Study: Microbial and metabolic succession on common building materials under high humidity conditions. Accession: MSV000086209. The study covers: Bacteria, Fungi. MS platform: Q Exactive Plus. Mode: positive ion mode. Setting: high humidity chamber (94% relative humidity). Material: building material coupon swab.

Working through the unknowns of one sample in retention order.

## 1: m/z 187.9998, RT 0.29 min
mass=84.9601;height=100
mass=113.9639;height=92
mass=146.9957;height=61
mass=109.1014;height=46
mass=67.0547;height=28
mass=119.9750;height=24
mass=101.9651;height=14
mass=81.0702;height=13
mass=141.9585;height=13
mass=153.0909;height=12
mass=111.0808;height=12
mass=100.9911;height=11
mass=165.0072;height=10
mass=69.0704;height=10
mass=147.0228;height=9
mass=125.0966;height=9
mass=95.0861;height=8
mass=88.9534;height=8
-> Losses from the precursor: C2H6O to 141.9585. No formula scored well. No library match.

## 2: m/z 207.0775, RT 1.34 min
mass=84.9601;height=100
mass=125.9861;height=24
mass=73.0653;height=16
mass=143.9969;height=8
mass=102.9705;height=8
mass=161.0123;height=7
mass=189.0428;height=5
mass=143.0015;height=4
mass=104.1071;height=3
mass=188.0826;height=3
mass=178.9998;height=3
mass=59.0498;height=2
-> Ion formula probably C10H16KO2+. Another ion of the same compound would help confirm this. Much of the strong signal is not assigned to this ion.

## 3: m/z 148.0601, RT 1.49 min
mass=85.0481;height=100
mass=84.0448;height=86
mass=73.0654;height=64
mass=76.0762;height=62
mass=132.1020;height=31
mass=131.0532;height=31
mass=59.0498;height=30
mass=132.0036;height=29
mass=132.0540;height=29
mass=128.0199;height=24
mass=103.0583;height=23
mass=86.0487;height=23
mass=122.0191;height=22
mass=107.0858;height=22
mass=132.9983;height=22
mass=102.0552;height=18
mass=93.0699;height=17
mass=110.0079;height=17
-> Composition C5H10NO4+; not identified further. Much of the strong signal is not assigned to this ion.
